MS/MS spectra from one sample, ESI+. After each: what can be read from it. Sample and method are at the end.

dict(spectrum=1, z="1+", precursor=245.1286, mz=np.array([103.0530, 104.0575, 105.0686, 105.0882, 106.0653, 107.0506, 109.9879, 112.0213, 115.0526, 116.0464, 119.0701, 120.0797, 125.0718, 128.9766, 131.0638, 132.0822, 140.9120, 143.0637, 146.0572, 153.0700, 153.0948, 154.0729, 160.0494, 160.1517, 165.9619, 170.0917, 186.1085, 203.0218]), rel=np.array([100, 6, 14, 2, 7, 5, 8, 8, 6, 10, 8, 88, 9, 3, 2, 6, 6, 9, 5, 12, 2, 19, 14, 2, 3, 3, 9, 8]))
[M+H]+ of C14H16N2O2; a weak lead is cyclo(L-Phe-D-Pro), O=C1NC(Cc2ccccc2)C(=O)N2CCCC12 or something close to it. Class: Carboxylic acids and derivatives. Observed at 12.7 min.
Possible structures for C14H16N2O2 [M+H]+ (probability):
cyclo(L-Phe-D-Pro), O=C1NC(Cc2ccccc2)C(=O)N2CCCC12: 0.42
something else: 0.58
Fragment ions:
103.0530 C8H7+
105.0686 C8H9+
106.0653 C7H8N+
115.0526 C9H7+
120.0797 C8H10N+
125.0718 C6H9N2O+
153.0700 C12H9+

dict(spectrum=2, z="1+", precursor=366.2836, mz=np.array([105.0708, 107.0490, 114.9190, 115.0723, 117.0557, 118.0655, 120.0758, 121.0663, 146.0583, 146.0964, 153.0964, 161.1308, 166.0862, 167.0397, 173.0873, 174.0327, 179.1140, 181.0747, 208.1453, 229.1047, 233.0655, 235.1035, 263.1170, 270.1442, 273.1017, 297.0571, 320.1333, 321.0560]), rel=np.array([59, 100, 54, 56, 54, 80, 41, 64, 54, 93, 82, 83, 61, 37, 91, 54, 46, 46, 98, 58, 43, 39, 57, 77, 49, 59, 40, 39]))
Small ions: 146.0964 C10H12N+, 118.0655 C8H8N+. Candidate ion formulas, none certain: C18H40NO6+ (46% of fragment height). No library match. Observed at 12.6 min.

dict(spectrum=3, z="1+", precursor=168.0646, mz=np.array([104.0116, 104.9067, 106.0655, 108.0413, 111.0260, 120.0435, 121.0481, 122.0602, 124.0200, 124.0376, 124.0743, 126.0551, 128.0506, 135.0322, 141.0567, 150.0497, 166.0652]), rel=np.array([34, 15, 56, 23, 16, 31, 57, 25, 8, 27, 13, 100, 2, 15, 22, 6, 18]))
Likely formula C8H9NO3 ([M+H]+, ion C8H10NO3+). Observed at 10.3 min.
Fragment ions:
106.0655 C7H8N+
120.0435 C7H6NO+
122.0602 C7H8NO+
124.0376 C6H6NO2+
124.0743 C7H10NO+
126.0551 C6H8NO2+

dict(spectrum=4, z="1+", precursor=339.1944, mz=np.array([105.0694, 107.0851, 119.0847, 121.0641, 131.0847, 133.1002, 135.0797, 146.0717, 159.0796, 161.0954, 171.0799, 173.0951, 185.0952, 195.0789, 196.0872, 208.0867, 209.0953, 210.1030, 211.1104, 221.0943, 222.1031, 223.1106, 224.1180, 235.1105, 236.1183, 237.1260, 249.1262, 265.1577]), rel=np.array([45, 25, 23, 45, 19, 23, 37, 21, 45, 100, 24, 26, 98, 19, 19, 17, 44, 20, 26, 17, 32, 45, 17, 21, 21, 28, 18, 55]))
Best ion formula, uncertain: C22H27O3+. Observed at 10.8 min.
Fragment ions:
105.0694 C8H9+
107.0851 C8H11+
119.0847 C9H11+
121.0641 C8H9O+
131.0847 C10H11+
133.1002 C10H13+
135.0797 C9H11O+
159.0796 C11H11O+
161.0954 C11H13O+
171.0799 C12H11O+
173.0951 C12H13O+
185.0952 C13H13O+
195.0789 C14H11O+
209.0953 C15H13O+
211.1104 C15H15O+
221.0943 C16H13O+
223.1106 C16H15O+
235.1105 C17H15O+
237.1260 C17H17O+
249.1262 C18H17O+
265.1577 C19H21O+

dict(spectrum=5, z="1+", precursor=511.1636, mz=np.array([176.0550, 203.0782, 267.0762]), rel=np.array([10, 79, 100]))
Best ion formula, uncertain: C20H32N4NaO6S2+. Class: Carboxylic acids and derivatives. Observed at 3.1 min.

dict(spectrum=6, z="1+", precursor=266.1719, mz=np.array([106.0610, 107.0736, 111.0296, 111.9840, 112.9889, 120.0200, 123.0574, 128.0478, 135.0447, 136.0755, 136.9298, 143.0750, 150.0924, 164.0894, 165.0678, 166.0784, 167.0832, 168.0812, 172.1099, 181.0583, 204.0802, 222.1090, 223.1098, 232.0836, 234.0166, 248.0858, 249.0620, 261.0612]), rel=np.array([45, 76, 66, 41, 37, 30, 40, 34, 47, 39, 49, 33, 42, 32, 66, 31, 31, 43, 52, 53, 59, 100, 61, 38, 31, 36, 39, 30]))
No confident formula. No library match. Observed at 11.0 min.

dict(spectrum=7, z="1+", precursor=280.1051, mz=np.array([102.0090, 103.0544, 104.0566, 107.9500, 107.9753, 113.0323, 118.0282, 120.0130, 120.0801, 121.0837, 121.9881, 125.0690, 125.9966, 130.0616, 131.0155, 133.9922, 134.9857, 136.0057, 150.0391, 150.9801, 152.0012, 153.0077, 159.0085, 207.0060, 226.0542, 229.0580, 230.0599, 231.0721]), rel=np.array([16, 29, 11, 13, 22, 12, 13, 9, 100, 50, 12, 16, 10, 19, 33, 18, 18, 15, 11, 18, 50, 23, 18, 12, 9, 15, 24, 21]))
Small ions: 103.0544 C8H7+. No confident formula. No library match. Observed at 7.1 min.

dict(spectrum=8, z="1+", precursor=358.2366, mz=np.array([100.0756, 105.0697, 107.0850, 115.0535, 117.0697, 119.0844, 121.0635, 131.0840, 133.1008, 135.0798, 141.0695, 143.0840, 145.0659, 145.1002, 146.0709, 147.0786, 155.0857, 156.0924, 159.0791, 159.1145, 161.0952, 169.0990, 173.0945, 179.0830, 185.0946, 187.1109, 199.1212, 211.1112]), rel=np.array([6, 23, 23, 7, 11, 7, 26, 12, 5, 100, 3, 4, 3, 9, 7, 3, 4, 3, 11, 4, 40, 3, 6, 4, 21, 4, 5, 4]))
Best ion formula, uncertain: C22H32NO3+. Observed at 9.5 min.
Fragment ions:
100.0756 C5H10NO+
105.0697 C8H9+
107.0850 C8H11+
115.0535 C9H7+
117.0697 C9H9+
119.0844 C9H11+
121.0635 C8H9O+
131.0840 C10H11+
133.1008 C10H13+
135.0798 C9H11O+
143.0840 C11H11+
145.1002 C11H13+
159.0791 C11H11O+
161.0952 C11H13O+
173.0945 C12H13O+
185.0946 C13H13O+
211.1112 C15H15O+

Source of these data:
Source given for the study: Environmental
Instrument: Agilent 6545 LC/Q-TOF
Treatment: Methylprednisolone
Medium: GAM medium
Data set: Drug metabolism by the human gut microbiome
Tags: Human microbiome, drug metabolism
